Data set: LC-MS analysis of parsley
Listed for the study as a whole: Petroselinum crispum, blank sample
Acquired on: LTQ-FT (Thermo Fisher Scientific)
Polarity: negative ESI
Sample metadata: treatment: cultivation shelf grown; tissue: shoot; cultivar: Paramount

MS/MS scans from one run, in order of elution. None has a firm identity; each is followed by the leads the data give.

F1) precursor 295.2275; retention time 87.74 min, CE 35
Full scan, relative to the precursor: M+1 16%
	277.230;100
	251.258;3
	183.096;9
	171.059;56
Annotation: Ion formula probably C18H31O3-. Some main peaks are unassigned, so the spectrum may be mixed.

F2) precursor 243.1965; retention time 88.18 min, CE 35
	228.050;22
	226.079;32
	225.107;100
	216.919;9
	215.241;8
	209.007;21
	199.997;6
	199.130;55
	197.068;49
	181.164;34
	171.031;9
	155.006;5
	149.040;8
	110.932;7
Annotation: Ion formula probably C14H27O3-. Some main peaks are unassigned, so the spectrum may be mixed.

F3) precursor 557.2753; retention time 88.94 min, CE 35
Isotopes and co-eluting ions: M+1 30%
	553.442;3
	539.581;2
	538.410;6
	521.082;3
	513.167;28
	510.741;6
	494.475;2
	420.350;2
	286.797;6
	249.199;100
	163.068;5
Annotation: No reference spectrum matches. Tentative formulas, best first: C24H46O12P-, score 0.14.

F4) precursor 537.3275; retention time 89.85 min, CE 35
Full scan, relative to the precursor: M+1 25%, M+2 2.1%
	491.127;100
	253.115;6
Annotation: Ion formula probably C26H49O11-. This scan alone may not settle the call. Some main peaks are unassigned, so the spectrum may be mixed.

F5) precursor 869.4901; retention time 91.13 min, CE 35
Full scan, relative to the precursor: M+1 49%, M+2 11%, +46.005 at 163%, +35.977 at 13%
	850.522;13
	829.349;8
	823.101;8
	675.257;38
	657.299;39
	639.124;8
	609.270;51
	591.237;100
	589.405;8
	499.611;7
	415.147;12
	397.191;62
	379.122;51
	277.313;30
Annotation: Ion formula probably C45H73O16-. This scan alone may not settle the call. Some main peaks are unassigned, so the spectrum may be mixed.

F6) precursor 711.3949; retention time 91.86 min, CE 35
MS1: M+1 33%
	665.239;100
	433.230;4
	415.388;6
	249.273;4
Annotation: Ion formula probably C37H59O13-. This scan alone may not settle the call. Some main peaks are unassigned, so the spectrum may be mixed.

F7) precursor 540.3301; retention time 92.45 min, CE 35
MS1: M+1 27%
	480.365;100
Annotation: Ion formula probably C25H51NO9P-. This scan alone may not settle the call. Some main peaks are unassigned, so the spectrum may be mixed.

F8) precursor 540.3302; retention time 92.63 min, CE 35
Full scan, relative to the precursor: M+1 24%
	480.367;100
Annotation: Ion formula probably C25H51NO9P-. This scan alone may not settle the call. Some main peaks are unassigned, so the spectrum may be mixed.

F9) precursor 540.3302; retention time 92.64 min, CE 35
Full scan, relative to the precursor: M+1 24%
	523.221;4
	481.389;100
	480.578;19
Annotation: Ion formula probably C25H51NO9P-. Some main peaks are unassigned, so the spectrum may be mixed.

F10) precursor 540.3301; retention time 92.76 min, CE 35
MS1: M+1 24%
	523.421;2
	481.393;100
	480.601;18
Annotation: Ion formula probably C25H51NO9P-. Some main peaks are unassigned, so the spectrum may be mixed.

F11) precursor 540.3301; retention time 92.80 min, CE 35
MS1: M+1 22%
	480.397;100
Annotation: Ion formula probably C25H51NO9P-. This scan alone may not settle the call. Some main peaks are unassigned, so the spectrum may be mixed.

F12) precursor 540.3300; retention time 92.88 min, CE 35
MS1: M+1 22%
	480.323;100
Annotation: Ion formula probably C25H51NO9P-. This scan alone may not settle the call.

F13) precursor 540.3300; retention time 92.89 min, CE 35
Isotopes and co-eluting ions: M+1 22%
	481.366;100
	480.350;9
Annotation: Ion formula probably C25H51NO9P-. This scan alone may not settle the call.

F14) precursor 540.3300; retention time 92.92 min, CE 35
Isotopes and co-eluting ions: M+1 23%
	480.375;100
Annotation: Ion formula probably C25H51NO9P-. This scan alone may not settle the call. Some main peaks are unassigned, so the spectrum may be mixed.

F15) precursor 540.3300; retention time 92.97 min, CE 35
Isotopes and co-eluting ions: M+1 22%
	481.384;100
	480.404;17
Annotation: Ion formula probably C25H51NO9P-. This scan alone may not settle the call. Some main peaks are unassigned, so the spectrum may be mixed.

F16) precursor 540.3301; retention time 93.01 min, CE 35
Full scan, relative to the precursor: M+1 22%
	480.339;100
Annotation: Ion formula probably C25H51NO9P-. This scan alone may not settle the call. Some main peaks are unassigned, so the spectrum may be mixed.

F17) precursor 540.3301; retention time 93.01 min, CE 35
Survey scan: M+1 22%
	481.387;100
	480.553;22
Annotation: Ion formula probably C25H51NO9P-. This scan alone may not settle the call. Some main peaks are unassigned, so the spectrum may be mixed.

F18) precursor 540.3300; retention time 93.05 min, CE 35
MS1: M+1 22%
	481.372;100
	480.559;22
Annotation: Ion formula probably C25H51NO9P-. This scan alone may not settle the call. Some main peaks are unassigned, so the spectrum may be mixed.

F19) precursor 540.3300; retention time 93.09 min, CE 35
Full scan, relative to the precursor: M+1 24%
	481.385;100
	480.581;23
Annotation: Ion formula probably C25H51NO9P-. This scan alone may not settle the call. Some main peaks are unassigned, so the spectrum may be mixed.

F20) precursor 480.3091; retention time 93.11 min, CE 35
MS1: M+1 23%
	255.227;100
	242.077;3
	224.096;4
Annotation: The ion is C23H47NO7P-. This scan alone may not settle the call.

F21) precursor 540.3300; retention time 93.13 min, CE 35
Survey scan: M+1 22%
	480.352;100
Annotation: Ion formula probably C25H51NO9P-. This scan alone may not settle the call.

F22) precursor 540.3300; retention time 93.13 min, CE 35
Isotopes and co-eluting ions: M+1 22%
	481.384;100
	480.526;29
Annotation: Ion formula probably C25H51NO9P-. This scan alone may not settle the call. Some main peaks are unassigned, so the spectrum may be mixed.

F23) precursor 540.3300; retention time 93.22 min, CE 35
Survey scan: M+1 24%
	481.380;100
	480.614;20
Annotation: Ion formula probably C25H51NO9P-. This scan alone may not settle the call. Some main peaks are unassigned, so the spectrum may be mixed.

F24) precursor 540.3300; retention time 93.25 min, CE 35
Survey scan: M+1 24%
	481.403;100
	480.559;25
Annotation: Ion formula probably C25H51NO9P-. This scan alone may not settle the call. Some main peaks are unassigned, so the spectrum may be mixed.

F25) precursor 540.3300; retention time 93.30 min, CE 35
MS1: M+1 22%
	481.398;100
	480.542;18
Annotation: Ion formula probably C25H51NO9P-. This scan alone may not settle the call. Some main peaks are unassigned, so the spectrum may be mixed.

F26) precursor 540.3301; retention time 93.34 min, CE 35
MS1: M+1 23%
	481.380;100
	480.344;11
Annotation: Ion formula probably C25H51NO9P-. Some main peaks are unassigned, so the spectrum may be mixed.

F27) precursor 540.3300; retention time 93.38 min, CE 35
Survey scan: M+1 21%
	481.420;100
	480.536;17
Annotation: Ion formula probably C25H51NO9P-. Some main peaks are unassigned, so the spectrum may be mixed.

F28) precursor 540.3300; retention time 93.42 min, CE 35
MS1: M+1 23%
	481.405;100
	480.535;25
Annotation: Ion formula probably C25H51NO9P-. This scan alone may not settle the call. Some main peaks are unassigned, so the spectrum may be mixed.

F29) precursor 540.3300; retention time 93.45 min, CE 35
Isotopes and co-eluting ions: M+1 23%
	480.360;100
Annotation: Ion formula probably C25H51NO9P-. This scan alone may not settle the call. Some main peaks are unassigned, so the spectrum may be mixed.
